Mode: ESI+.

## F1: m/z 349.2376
[107.0857,5](C8H11+)  [131.0865,6](C10H11+)  [133.1011,4](C10H13+)  [143.0850,5](C11H11+)  [145.1030,6](C11H13+)  [147.1184,7](C11H15+)  [159.1167,8](C12H15+)  [169.1001,6]  [173.1341,4](C13H17+)  [183.1154,5]  [185.1328,4](C14H17+)  [225.1648,7]  [241.1962,8](C18H25+)  [253.1964,4](C19H25+ loss of C2H8O4)  [267.2097,10](C20H27+ loss of CH6O4)  [283.2054,16](C20H27O+ loss of CH6O3)  [285.2242,8](C20H29O+ loss of CH2O2 + H2O)  [295.2062,17](C21H27O+ loss of 3 H2O)  [301.2184,10](C20H29O2+ loss of CH4O2)  [313.2136,15]  [331.2285,9](C21H31O3+ loss of H2O)  [349.2388,100](C21H33O4+ (precursor))
[M+H]+ of C21H32O4; best candidate, uncertain: Alfadolone, CC12CC(=O)C3C(CCC4CC(O)CCC43C)C1CCC2C(=O)CO. Retention time: 3.5 min.
Possible structures for C21H32O4 [M+H]+ (probability): Alfadolone, CC12CC(=O)C3C(CCC4CC(O)CCC43C)C1CCC2C(=O)CO: 0.60; CC(=O)C1(O)CCC2C3CCC4CC(O)CCC4(C)C3C(=O)CC21C: 0.07; CC12CCCCC1CCC1C2C2CC3(C(O)O2)C(C(=O)CO)CCC13: 0.05; CC12CCC(O)CC1CCC1C2C(=O)CC2(C)C1CCC(=O)C2(C)O: 0.04; other: 0.24

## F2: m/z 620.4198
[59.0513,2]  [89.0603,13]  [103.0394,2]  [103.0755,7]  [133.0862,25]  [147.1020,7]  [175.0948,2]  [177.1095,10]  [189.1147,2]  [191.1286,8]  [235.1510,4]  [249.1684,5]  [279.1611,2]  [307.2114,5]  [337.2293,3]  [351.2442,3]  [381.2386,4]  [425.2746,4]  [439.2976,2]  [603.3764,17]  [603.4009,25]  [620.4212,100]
Low-mass fragments fit 103.0394 C4H7O3+, 89.0603 C4H9O2+. Retention time: 3.6 min.

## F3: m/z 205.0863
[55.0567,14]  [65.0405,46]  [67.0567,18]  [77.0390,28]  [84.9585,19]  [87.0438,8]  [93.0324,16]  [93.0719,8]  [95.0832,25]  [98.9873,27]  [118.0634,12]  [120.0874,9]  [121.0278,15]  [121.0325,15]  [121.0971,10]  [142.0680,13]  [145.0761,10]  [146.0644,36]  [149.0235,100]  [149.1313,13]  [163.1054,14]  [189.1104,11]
C12H13O3+; most likely C12H12O3 as [M+H]+. No structure assigned. Some main peaks are unassigned, so the spectrum may be mixed. Retention time: 3.5 min.

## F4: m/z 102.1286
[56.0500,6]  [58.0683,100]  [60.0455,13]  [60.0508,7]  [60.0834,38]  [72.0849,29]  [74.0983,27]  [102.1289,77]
Composition C6H16N+; not identified further. Some main peaks are unassigned, so the spectrum may be mixed. Retention time: 3.6 min.

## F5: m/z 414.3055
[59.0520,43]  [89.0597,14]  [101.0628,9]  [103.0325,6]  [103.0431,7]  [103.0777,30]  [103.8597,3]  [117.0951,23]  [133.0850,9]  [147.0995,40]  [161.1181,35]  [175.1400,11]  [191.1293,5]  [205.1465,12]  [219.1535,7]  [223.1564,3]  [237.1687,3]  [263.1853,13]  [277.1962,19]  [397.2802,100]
Mass differences fit NH3 to 397.2802. Low-mass fragments fit 89.0597 C4H9O2+. Retention time: 3.7 min.

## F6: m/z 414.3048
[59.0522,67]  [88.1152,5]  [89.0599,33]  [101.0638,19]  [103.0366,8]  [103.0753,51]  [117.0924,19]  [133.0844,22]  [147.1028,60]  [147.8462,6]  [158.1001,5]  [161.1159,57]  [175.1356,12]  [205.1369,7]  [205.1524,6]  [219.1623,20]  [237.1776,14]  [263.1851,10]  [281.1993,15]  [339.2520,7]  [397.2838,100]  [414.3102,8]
Low-mass fragments fit 117.0924 C6H13O2+, 89.0599 C4H9O2+. Retention time: 3.7 min.

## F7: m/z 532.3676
[59.0521,12]  [87.0441,4](C4H7O2+)  [89.0605,43](C4H9O2+)  [103.0760,18](C5H11O2+)  [131.0713,3]  [133.0860,42](C6H13O3+)  [147.1014,35](C7H15O3+)  [161.1174,13](C8H17O3+)  [177.1108,29]  [191.1258,21]  [205.1436,13](C10H21O4+)  [221.1425,5]  [235.1500,11](C18H19+)  [237.1666,5](C18H21+)  [249.1649,14](C19H21+)  [263.1887,4]  [265.1734,4]  [279.1910,14]  [293.1965,13]  [337.2155,10]  [369.2581,6]  [515.3455,100](C24H51O11+ loss of NH3)
Best ion formula, uncertain: C24H54NO11+. This spectrum alone may not be enough to confirm it. Retention time: 3.5 min.

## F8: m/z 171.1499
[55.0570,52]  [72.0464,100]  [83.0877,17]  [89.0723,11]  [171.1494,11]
Composition C9H19N2O+; not identified further. This scan alone may not settle the call. Some main peaks are unassigned, so the spectrum may be mixed. Retention time: 3.6 min.

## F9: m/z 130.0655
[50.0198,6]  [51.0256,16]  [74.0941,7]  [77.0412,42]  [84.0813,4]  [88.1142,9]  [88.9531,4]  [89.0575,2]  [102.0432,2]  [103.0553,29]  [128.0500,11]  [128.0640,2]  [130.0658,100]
Best ion formula, uncertain: C9H8N+. Possibly formed in the source. Retention time: 3.5 min.

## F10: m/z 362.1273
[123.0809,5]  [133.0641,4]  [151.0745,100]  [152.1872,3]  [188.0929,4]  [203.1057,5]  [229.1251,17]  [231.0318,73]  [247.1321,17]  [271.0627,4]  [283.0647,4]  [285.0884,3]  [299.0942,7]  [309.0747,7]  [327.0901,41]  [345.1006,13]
Mass differences fit NH3 to 345.1006, H2O + NH3 to 327.0901. Retention time: 3.7 min.

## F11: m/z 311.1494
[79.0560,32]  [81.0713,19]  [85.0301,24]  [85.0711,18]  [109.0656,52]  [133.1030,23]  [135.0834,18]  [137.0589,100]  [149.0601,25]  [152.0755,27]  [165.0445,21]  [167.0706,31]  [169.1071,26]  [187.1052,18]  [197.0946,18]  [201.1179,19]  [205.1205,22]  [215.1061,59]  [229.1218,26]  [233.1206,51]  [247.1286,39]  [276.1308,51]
Best ion formula, uncertain: C16H23O6+. Retention time: 3.7 min.

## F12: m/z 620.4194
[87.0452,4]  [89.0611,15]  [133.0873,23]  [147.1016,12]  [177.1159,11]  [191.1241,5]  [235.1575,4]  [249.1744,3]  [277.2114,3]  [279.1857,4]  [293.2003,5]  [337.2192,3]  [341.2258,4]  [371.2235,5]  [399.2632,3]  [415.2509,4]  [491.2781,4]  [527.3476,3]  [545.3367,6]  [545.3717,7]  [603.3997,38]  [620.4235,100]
Mass differences fit NH3 to 603.3997. Low-mass fragments fit 89.0611 C4H9O2+, 87.0452 C4H7O2+. Retention time: 3.5 min.

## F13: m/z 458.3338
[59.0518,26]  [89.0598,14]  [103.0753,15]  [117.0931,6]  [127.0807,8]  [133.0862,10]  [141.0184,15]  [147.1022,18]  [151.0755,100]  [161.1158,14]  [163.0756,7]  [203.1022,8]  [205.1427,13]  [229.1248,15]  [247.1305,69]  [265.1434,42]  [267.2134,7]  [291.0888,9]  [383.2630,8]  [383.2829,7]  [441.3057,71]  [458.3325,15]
Low-mass fragments fit 89.0598 C4H9O2+. Retention time: 3.7 min.

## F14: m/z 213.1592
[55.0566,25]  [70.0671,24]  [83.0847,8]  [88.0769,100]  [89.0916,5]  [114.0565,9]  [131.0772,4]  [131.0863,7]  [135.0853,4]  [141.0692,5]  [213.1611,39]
Low-mass fragments fit 88.0769 C4H10NO+, 83.0847 C6H11+. Candidate ion formulas, none certain: C11H21N2O2+ 0.34. Retention time: 3.5 min.

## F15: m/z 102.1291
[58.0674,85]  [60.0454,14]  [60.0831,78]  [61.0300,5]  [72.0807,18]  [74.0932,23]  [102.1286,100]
Mass differences fit C3H6 to 60.0831. Low-mass fragments fit 72.0807 C4H10N+. Retention time: 3.6 min.

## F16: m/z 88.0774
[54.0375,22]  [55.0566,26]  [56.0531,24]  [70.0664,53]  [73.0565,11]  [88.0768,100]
Mass differences fit H2O to 70.0664. Low-mass fragments fit 70.0664 C4H8N+. Retention time: 3.5 min.

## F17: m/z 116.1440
[58.0677,26]  [70.0665,6]  [72.0813,12](C4H10N+ loss of C3H8)  [74.0977,100](C4H12N+ loss of C3H6)  [75.0173,3]  [116.1430,84](C7H18N+ (precursor))
C7H18N+; most likely C7H17N as [M+H]+. No structure assigned. Class: Organonitrogen compounds. Retention time: 3.5 min.
Possible structures (probability): CCCN(CC)CC as [M+H]+: 0.20; ethyl-dimethyl-propylazanium, CCC[N+](C)(C)CC as [M]+: 0.04; methanidyl(dipropyl)azanium, [CH2-][NH+](CCC)CCC as [M+H]+: 0.04; other: 0.72

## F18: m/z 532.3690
[59.0517,10]  [89.0603,35](C4H9O2+)  [101.0613,7](C5H9O2+)  [103.0762,12](C5H11O2+)  [131.0718,4](C6H11O3+)  [133.0859,38](C6H13O3+)  [147.1020,27](C7H15O3+)  [161.1196,9]  [177.1119,11](C8H17O4+)  [189.1098,6]  [191.1272,20](C9H19O4+)  [205.1430,8](C10H21O4+)  [235.1549,10](C11H23O5+)  [249.1672,9]  [279.1782,4]  [293.1983,5]  [307.2084,6]  [409.2803,6]  [457.3000,4](C21H45O10+ loss of C3H9NO)  [515.3425,94](C24H51O11+ loss of NH3)  [515.7758,4]  [532.3735,100](C24H54NO11+ (precursor))
Best ion formula, uncertain: C24H54NO11+. This spectrum alone may not be enough to confirm it. Retention time: 3.5 min.

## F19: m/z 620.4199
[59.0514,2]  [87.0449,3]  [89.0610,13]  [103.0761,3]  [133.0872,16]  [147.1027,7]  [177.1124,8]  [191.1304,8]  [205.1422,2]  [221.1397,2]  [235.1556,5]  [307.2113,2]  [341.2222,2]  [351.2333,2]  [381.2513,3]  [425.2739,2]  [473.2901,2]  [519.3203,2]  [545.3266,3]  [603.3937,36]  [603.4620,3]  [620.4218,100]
Mass differences fit NH3 to 603.3937. Low-mass fragments fit 89.0610 C4H9O2+, 87.0449 C4H7O2+. Retention time: 3.5 min.

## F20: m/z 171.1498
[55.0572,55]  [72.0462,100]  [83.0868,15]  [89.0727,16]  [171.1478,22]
Composition C9H19N2O+; not identified further. This scan alone may not settle the call. Some main peaks are unassigned, so the spectrum may be mixed. Retention time: 3.6 min.

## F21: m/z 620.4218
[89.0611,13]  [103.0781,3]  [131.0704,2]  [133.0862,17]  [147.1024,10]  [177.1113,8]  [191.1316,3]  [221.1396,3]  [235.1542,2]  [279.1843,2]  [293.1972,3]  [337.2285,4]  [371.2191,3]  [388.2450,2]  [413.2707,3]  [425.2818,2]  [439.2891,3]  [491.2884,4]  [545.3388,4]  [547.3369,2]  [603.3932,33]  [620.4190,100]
Low-mass fragments fit 89.0611 C4H9O2+. Candidate ion formulas, none certain: C34H58N3O7+ 0.14. Retention time: 3.5 min.

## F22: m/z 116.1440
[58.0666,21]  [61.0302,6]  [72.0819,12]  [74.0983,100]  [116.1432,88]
C7H18N+; most likely C7H17N as [M+H]+. No structure assigned. Retention time: 3.6 min.

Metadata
Organism or sample type: Homo sapiens
Acquired on: Q-Tof Premier
Study design: Serum metabolomics of human samples analysed by LC-MS on a Q-Tof Premier.
Material: serum
Method: Q-Tof Premier
Dataset: serum metabolomics
